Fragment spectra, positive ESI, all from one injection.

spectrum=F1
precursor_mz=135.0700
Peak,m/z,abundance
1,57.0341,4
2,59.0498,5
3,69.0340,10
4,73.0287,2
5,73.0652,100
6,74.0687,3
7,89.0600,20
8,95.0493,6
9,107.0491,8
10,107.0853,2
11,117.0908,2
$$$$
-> By mass alone: 95.0493 C6H7O+, 73.0652 C4H9O+, 69.0340 C4H5O+. No formula scored well. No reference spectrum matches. It comes off at 9 s.

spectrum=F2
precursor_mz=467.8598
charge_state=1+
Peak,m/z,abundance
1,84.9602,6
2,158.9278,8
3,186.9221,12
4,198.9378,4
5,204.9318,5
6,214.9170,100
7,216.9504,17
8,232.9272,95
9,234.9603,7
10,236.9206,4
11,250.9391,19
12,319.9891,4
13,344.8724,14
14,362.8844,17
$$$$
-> Reads as inorganic or metal-containing ion. It comes off at 69 s.

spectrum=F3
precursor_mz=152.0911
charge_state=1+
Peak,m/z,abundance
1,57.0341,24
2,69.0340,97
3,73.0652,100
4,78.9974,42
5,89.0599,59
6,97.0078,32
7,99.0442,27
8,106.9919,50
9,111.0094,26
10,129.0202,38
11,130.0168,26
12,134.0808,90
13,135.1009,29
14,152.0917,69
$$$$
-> Ion formula C5H14NO4+; adduct and structure open. It comes off at 82 s.

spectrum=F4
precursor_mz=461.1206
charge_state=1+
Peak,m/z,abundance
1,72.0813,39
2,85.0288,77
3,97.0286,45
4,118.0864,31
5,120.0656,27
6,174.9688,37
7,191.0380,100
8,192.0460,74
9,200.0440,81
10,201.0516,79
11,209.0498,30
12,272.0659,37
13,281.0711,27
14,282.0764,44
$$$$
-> By mass alone: 120.0656 C4H10NO3+, 118.0864 C5H12NO2+, 97.0286 C5H5O2+, 85.0288 C4H5O2+, 72.0813 C4H10N+. No formula scored well. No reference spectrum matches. It comes off at 94 s.

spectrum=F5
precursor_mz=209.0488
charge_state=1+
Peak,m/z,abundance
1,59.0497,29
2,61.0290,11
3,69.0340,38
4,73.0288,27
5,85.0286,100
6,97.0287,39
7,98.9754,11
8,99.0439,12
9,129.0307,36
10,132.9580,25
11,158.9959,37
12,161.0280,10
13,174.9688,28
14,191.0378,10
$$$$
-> By mass alone: 85.0286 C4H5O2+, 73.0288 C3H5O2+, 69.0340 C4H5O+, 61.0290 C2H5O2+, 59.0497 C3H7O+. No formula scored well. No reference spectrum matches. It comes off at 97 s.

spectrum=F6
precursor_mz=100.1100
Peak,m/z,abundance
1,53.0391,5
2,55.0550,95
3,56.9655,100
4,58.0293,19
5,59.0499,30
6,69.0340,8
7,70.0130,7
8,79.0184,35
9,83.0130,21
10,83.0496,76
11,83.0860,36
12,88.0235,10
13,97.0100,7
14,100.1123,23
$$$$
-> No formula scored well. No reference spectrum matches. It comes off at 230 s.

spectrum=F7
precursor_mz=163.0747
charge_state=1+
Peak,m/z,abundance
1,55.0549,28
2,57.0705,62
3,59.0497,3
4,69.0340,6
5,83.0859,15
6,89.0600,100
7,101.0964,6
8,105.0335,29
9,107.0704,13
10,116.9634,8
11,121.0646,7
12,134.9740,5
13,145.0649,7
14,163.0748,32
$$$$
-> Ion formula C10H11O2+; adduct and structure open. It comes off at 349 s.

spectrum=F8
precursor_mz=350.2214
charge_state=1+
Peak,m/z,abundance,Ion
1,70.0653,2,C4H8N+
2,86.0966,9,C5H12N+
3,113.0857,2,
4,168.8759,2,
5,287.8397,2,
6,322.2266,14,C21H28N3+ loss of CO
7,350.2208,100,C22H28N3O+ precursor
$$$$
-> Tentative composition C22H28N3O+. It comes off at 450 s.

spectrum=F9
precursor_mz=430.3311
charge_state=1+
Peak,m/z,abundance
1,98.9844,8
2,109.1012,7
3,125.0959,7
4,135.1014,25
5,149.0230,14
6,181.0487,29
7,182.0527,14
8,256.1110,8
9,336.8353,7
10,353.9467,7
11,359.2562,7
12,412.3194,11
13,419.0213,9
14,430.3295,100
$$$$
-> By mass alone: 135.1014 C6H15O3+, 109.1012 C8H13+. No formula scored well. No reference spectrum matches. It comes off at 489 s.

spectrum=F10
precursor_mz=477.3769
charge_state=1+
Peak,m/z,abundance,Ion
1,57.0704,14,C4H9+
2,67.0547,64,C5H7+
3,81.0703,85,C6H9+
4,93.0703,30,C7H9+
5,95.0858,100,C7H11+
6,107.0857,35,C8H11+
7,109.1011,56,C8H13+
8,121.1009,46,C9H13+
9,135.1166,39,C10H15+
10,149.1325,21,C11H17+
11,175.1476,20,C13H19+
12,335.2556,98,
13,336.2591,46,
14,377.3399,57,C25H45O2+ loss of CH8O5
$$$$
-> C26H53O7+; most likely C26H52O7 as [M+H]+. No structure assigned. It comes off at 529 s.

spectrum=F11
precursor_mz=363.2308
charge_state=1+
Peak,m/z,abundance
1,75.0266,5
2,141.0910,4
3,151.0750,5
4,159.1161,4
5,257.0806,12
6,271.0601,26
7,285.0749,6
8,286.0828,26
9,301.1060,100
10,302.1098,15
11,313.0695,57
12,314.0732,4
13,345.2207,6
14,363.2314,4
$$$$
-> Tentative composition C25H31O2+. Another ion of the same compound would help confirm this. Some main peaks are unassigned, so the spectrum may be mixed. It comes off at 536 s.

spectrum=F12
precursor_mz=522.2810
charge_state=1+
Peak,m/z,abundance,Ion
1,67.0547,17,C5H7+
2,69.0704,11,C5H9+
3,81.0702,24,C6H9+
4,83.0859,8,C6H11+
5,88.0396,6,C3H6NO2+
6,93.0701,8,C7H9+
7,95.0857,24,C7H11+
8,97.1014,6,C7H13+
9,109.1012,12,C8H13+
10,121.1010,6,C9H13+
11,133.1009,5,C10H13+
12,184.0727,14,C5H15NO4P+
13,337.2718,100,C21H37O3+ loss of C3H8NO6P
14,338.2755,14,
$$$$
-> Probably LPS 18:2, C24H44NO9P, as [M+H]+. It comes off at 539 s.

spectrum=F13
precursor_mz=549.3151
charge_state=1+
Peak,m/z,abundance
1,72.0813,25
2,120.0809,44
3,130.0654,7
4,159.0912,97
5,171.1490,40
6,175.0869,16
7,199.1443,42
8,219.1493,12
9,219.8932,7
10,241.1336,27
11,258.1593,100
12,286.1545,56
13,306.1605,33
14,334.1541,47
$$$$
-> By mass alone: 159.0912 C10H11N2+, 130.0654 C9H8N+, 120.0809 C8H10N+, 72.0813 C4H10N+. No formula scored well. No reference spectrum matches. It comes off at 556 s.

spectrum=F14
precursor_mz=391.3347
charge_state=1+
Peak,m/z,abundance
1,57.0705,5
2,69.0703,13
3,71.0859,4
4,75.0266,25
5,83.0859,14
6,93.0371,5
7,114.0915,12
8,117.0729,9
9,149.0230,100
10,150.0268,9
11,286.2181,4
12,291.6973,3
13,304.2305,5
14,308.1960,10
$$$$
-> By mass alone: 114.0915 C6H12NO+, 83.0859 C6H11+, 69.0703 C5H9+. No formula scored well. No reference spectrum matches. It comes off at 567 s.

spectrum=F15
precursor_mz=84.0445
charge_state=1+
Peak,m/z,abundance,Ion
1,56.0501,12,C3H6N+ loss of CO
2,58.5363,2,
3,64.6329,2,
4,69.4211,2,
5,70.1891,2,
6,84.0447,100,C4H6NO+ precursor
$$$$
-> C4H6NO+; most likely C4H5NO as [M+H]+. No structure assigned. This scan alone may not settle the call. It comes off at 574 s.

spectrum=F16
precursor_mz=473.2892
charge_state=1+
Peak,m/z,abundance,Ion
1,119.0856,4,C9H11+
2,121.1014,5,C9H13+
3,139.0387,100,C7H7O3+
4,140.0425,6,
5,149.1326,5,C11H17+
6,159.1162,6,C12H15+
7,173.1326,12,C13H17+
8,181.0863,5,C10H13O3+
9,187.1483,13,C14H19+
10,201.1644,12,C15H21+
11,257.2258,30,C19H29+
12,258.2283,5,
13,375.2538,12,C23H35O4+ loss of C5H6O2
14,395.2568,13,C26H35O3+ loss of C2H6O3
$$$$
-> C28H41O6+; most likely C28H40O6 as [M+H]+. No structure assigned. It comes off at 575 s.

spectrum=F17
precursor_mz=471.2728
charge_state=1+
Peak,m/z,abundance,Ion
1,89.0603,20,
2,95.0858,10,C7H11+
3,109.1016,9,C8H13+
4,119.0855,7,C9H11+
5,133.1011,7,C10H13+
6,135.1014,7,C6H15O3+
7,135.1171,9,C10H15+
8,139.0387,55,C7H7O3+
9,159.1166,8,C12H15+
10,203.1803,18,C15H23+
11,243.2095,100,C18H27+
12,244.2130,7,
13,255.2111,10,C19H27+
14,273.2215,7,C19H29O+ loss of C9H10O5
$$$$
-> Tentative composition C28H39O6+. It comes off at 591 s.

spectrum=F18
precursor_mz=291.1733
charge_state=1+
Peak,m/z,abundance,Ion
1,59.8889,5,
2,189.0852,6,
3,202.8054,6,
4,207.1169,29,C16H15+ loss of C5H8O
5,221.1326,10,C17H17+ loss of C4H6O
6,263.1810,10,
7,273.1623,13,C21H21+ loss of H2O
8,281.8276,8,
9,291.1744,100,C21H23O+ precursor
$$$$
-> Tentative composition C21H23O+. It comes off at 608 s.

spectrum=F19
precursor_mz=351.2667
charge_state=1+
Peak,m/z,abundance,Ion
1,74.0967,11,
2,81.0704,10,C6H9+
3,89.0600,32,
4,95.0859,24,C7H11+
5,109.1014,22,C8H13+
6,145.1012,18,C11H13+
7,171.1172,8,C13H15+ loss of C12H20O
8,239.1425,11,C17H19O+ loss of C8H16
9,241.1943,11,C18H25+ loss of C7H10O
10,255.2086,11,
11,267.1750,8,C19H23O+ loss of C6H12
12,295.2049,24,C21H27O+ loss of C4H8
13,333.2554,10,C25H33+ loss of H2O
14,351.2661,100,C25H35O+ precursor
$$$$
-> Tentative composition C25H35O+. It comes off at 636 s.

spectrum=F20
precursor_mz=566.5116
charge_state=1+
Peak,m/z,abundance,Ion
1,56.0500,6,C3H6N+
2,60.0449,5,C2H6NO+
3,69.0705,4,
4,79.0545,10,C6H7+
5,95.0857,6,C7H11+
6,96.0812,6,C6H10N+
7,105.0699,4,
8,133.1013,4,
9,163.1321,6,C8H19O3+
10,219.2101,4,
11,259.2433,4,C19H31+
12,272.2588,12,C16H34NO2+
13,276.2677,100,C19H34N+
14,277.2723,11,
$$$$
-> Tentative composition C35H68NO4+. It comes off at 637 s.

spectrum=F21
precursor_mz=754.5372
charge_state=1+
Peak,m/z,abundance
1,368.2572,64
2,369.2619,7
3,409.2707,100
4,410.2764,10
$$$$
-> Tentative formulas, best first: C42H77NO8P+, score 0.65. The first would be C42H76NO8P as [M+H]+. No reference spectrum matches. It comes off at 638 s.

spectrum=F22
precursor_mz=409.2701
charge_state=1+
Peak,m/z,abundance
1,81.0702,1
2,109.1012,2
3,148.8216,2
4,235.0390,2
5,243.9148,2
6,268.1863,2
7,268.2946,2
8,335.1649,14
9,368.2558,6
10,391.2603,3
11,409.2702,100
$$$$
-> Ion formula C25H38NaO3+; adduct and structure open. Another ion of the same compound would help confirm this. It comes off at 639 s.

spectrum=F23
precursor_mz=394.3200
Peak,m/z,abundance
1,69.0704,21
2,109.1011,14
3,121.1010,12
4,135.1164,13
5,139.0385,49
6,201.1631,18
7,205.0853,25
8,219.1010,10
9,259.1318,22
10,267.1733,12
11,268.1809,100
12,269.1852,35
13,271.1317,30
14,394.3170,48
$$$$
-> By mass alone: 135.1164 C10H15+, 121.1010 C9H13+, 109.1011 C8H13+, 69.0704 C5H9+. No formula scored well. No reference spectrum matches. It comes off at 673 s.

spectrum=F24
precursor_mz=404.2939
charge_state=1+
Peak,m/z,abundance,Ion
1,69.0704,41,C5H9+
2,81.0702,64,C6H9+
3,93.0703,11,C7H9+
4,95.0858,35,C7H11+
5,105.0702,12,C8H9+
6,107.0858,24,C8H11+
7,109.1013,12,C8H13+
8,119.0855,24,C9H11+
9,121.1014,27,C9H13+
10,130.0648,80,C9H8N+
11,133.1011,29,C10H13+
12,147.1162,20,C11H15+
13,170.0957,38,C12H12N+
14,196.1117,100,C14H14N+
$$$$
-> Tentative composition C28H38NO+. It comes off at 716 s.

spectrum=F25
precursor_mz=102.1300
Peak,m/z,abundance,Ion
1,58.0657,14,C3H8N+ loss of C3H8
2,59.0737,3,
3,69.0331,4,
4,74.0968,8,C4H12N+ loss of C2H4
5,102.1277,100,C6H16N+ precursor
$$$$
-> C6H16N+; most likely C6H15N as [M+H]+. No structure assigned. Class: Organonitrogen compounds. It comes off at 814 s.
Chance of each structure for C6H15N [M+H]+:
  Triethylamine, CCN(CC)CC, p=32%
  hexylamine, CCCCCCN, p=23%
  other, p=45%

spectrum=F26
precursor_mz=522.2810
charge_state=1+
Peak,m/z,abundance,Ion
1,67.0548,14,C5H7+
2,69.0703,9,C5H9+
3,81.0703,12,C6H9+
4,88.0397,23,C3H6NO2+
5,90.0247,7,
6,95.0857,32,C7H11+
7,106.0502,10,C3H8NO3+
8,109.1016,10,C8H13+
9,121.1015,8,C9H13+
10,155.0102,11,C3H8O5P+
11,337.2715,100,C21H37O3+ loss of C3H8NO6P
12,342.8226,7,
13,352.0330,7,
14,467.3416,7,
$$$$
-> Probably LPS 18:2, C24H44NO9P, as [M+H]+. It comes off at 857 s.

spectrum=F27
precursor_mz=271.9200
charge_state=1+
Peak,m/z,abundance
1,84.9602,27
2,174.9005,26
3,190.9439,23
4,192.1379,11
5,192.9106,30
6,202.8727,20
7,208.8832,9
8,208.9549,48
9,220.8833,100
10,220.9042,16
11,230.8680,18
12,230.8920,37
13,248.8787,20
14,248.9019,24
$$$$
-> Reads as inorganic or metal-containing ion. It comes off at 859 s.

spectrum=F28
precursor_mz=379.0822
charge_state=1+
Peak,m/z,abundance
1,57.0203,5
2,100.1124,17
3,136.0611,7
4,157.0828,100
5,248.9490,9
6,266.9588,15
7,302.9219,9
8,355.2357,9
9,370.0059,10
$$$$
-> By mass alone: 100.1124 C6H14N+. No formula scored well. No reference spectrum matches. It comes off at 887 s.

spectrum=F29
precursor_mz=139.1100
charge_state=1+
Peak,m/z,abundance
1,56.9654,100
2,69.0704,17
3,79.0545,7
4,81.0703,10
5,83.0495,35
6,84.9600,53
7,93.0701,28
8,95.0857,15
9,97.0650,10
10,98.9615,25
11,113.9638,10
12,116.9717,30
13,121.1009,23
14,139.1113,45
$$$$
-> Ion formula C9H15O+; adduct and structure open. Some main peaks are unassigned, so the spectrum may be mixed. It comes off at 900 s.

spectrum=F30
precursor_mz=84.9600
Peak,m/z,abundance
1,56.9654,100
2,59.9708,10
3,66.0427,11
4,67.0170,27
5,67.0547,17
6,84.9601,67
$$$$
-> Losses from the precursor: CO to 56.9654. No formula scored well. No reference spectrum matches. It comes off at 900 s.

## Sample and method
Organisms in the study include: Bacteria, Fungi
Mass spectrometer: Q Exactive Plus
Setting: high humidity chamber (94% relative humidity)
Material: building material coupon swab
Project: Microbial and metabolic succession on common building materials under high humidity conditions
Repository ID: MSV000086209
